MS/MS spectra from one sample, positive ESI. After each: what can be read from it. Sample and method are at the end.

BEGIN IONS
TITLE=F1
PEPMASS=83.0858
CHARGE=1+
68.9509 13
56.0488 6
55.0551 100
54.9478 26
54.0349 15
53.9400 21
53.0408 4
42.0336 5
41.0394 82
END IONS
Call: Tentative composition C6H11+. The call may need more than this one scan.
Peak formulas, by exact mass: 41.0394 C3H5+ (loss of C3H6); 55.0551 C4H7+ (loss of C2H4)

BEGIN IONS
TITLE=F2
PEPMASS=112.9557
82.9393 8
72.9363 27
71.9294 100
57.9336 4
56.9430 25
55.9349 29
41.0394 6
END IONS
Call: Likely inorganic or metal-containing ion.

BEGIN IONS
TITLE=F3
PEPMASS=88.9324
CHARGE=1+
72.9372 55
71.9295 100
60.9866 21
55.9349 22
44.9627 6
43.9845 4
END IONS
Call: Likely inorganic or metal-containing ion.

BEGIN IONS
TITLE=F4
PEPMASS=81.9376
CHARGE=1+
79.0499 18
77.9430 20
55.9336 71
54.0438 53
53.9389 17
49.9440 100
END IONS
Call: Likely inorganic or metal-containing ion.

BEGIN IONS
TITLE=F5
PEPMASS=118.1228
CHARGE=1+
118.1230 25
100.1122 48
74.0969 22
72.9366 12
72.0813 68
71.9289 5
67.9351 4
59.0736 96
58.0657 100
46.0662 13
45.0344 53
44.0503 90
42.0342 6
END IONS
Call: Likely N,N-Diethylethanolamine, CCN(CC)CCO (C6H15NO, [M+H]+). Class: Organonitrogen compounds.
Peak formulas, by exact mass: 42.0342 C2H4N+ (loss of C4H12O); 44.0503 C2H6N+ (loss of C4H10O); 45.0344 C2H5O+ (loss of C4H11N); 58.0657 C3H8N+ (loss of C3H8O); 72.0813 C4H10N+ (loss of C2H6O); 74.0969 C4H12N+ (loss of C2H4O); 100.1122 C6H14N+ (loss of H2O); 118.1230 C6H16NO+ precursor
Possible structures for C6H15NO [M+H]+ (probability): N,N-Diethylethanolamine, CCN(CC)CCO 0.80; not listed 0.20

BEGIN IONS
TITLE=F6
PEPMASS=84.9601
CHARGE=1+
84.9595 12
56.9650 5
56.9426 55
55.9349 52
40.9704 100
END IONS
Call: Likely inorganic or metal-containing ion.

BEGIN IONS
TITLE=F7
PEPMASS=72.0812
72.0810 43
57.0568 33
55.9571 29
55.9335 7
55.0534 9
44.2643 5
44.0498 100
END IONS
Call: Tentative composition C4H10N+.
Peak formulas, by exact mass: 44.0498 C2H6N+ (loss of C2H4); 55.0534 C4H7+ (loss of NH3); 72.0810 C4H10N+ precursor

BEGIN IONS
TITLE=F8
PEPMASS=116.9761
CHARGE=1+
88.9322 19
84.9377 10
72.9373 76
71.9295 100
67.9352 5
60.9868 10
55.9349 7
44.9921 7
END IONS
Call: Likely inorganic or metal-containing ion.

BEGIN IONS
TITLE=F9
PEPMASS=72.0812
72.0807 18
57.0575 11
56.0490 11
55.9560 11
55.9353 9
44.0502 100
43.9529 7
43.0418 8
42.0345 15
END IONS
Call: Tentative composition C4H10N+.
Peak formulas, by exact mass: 42.0345 C2H4N+ (loss of C2H6); 44.0502 C2H6N+ (loss of C2H4); 56.0490 C3H6N+ (loss of CH4); 72.0807 C4H10N+ precursor

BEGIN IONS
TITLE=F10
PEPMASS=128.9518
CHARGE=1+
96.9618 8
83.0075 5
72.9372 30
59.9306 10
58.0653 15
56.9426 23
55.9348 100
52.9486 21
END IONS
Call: Likely inorganic or metal-containing ion.

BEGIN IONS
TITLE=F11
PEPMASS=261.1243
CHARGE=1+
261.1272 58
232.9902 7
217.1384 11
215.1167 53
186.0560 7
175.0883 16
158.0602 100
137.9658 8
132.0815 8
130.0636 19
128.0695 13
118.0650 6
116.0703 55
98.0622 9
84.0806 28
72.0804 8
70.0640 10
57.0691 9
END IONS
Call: By mass alone: 118.0650 C8H8N+, 116.0703 C5H10NO2+, 84.0806 C5H10N+, 72.0804 C4H10N+. No confident formula. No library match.

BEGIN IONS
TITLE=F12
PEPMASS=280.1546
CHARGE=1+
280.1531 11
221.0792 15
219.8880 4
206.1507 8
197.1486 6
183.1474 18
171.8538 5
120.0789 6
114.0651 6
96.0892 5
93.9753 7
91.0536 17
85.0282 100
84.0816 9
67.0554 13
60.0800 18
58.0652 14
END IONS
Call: By mass alone: 85.0282 C4H5O2+, 58.0652 C3H8N+. Formula candidates: C15H22NO4+, score 0.12. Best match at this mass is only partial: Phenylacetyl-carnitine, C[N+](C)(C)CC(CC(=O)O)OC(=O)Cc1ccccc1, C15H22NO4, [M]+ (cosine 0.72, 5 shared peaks).

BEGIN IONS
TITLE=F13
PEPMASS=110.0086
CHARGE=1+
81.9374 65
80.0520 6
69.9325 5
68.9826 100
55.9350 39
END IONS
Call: Likely inorganic or metal-containing ion.

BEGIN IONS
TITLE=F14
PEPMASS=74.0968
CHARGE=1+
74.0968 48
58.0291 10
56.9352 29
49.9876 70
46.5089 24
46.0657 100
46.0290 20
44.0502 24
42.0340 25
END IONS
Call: Tentative composition C4H12N+. The call may need more than this one scan.

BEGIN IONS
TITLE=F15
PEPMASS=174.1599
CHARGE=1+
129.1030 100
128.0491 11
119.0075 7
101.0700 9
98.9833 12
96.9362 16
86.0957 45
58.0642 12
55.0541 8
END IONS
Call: Tentative composition C8H20N3O+. The call may need more than this one scan.
Peak formulas, by exact mass: 55.0541 C4H7+; 58.0642 C3H8N+; 86.0957 C5H12N+ (loss of C3H8N2O); 101.0700 C4H9N2O+ (loss of C4H11N); 129.1030 C6H13N2O+ (loss of C2H7N)
Possible structures for C8H19N3O [M+H]+ (probability): 1-[3-(dimethylamino)propyl]-3-ethylurea, CCNC(=O)NCCCN(C)C 0.14; not listed 0.86

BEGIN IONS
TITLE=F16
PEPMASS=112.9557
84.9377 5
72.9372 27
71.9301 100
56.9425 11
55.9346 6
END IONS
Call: Likely inorganic or metal-containing ion.

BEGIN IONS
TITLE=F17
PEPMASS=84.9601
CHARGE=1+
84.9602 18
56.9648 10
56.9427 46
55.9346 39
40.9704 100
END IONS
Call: Likely inorganic or metal-containing ion.

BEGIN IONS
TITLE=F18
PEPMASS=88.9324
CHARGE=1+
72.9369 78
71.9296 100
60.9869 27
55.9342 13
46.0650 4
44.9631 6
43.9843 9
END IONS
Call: Likely inorganic or metal-containing ion.

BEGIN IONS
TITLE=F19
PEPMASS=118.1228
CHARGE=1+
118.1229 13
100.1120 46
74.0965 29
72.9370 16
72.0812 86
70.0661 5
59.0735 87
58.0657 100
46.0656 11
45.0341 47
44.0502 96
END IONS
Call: Likely N,N-Diethylethanolamine, CCN(CC)CCO (C6H15NO, [M+H]+). Class: Organonitrogen compounds.
Peak formulas, by exact mass: 44.0502 C2H6N+ (loss of C4H10O); 45.0341 C2H5O+ (loss of C4H11N); 46.0656 C2H8N+ (loss of C4H8O); 58.0657 C3H8N+ (loss of C3H8O); 72.0812 C4H10N+ (loss of C2H6O); 74.0965 C4H12N+ (loss of C2H4O); 100.1120 C6H14N+ (loss of H2O); 118.1229 C6H16NO+ precursor
Possible structures for C6H15NO [M+H]+ (probability): N,N-Diethylethanolamine, CCN(CC)CCO 0.80; not listed 0.20

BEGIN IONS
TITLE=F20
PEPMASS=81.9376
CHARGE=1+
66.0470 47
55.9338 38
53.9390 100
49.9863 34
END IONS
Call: Likely inorganic or metal-containing ion.

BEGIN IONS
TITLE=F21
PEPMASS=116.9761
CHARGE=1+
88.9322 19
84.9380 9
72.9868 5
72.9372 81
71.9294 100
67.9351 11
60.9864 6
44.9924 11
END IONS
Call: Likely inorganic or metal-containing ion.

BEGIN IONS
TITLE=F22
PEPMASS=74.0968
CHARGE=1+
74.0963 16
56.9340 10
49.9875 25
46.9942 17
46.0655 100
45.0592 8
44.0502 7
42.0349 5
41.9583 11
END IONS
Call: Tentative composition C4H12N+. The call may need more than this one scan.
Peak formulas, by exact mass: 44.0502 C2H6N+ (loss of C2H6); 46.0655 C2H8N+ (loss of C2H4); 74.0963 C4H12N+ precursor

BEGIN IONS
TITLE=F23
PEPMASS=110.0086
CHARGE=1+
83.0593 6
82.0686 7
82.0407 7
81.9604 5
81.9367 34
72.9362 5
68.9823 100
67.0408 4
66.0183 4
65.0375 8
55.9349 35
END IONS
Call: Likely inorganic or metal-containing ion.

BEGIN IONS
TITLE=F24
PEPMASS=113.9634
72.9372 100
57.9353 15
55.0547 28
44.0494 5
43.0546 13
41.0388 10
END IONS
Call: Likely inorganic or metal-containing ion.

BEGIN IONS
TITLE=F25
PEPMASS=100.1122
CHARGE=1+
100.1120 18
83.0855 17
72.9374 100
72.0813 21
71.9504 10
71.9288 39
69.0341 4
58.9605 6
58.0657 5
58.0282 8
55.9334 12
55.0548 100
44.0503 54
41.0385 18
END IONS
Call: Ion C6H14N+, likely [M+H]+ of C6H13N; structure open.
Peak formulas, by exact mass: 41.0385 C3H5+ (loss of C3H9N); 44.0503 C2H6N+ (loss of C4H8); 55.0548 C4H7+ (loss of C2H7N); 58.0657 C3H8N+ (loss of C3H6); 72.0813 C4H10N+ (loss of C2H4); 83.0855 C6H11+ (loss of NH3); 100.1120 C6H14N+ precursor
Possible structures for C6H13N [M+H]+ (probability): CC1CCCCN1 0.23; 4-Methylpiperidine, CC1CCNCC1 0.06; Hexamethyleneimine, C1CCCNCC1 0.05; Cyclohexylamine, NC1CCCCC1 0.05; not listed 0.61

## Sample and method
Species: Homo sapiens
Instrument: 6545 Q-TOF LC/MS
Run details: dose: 05 uL injection
Study: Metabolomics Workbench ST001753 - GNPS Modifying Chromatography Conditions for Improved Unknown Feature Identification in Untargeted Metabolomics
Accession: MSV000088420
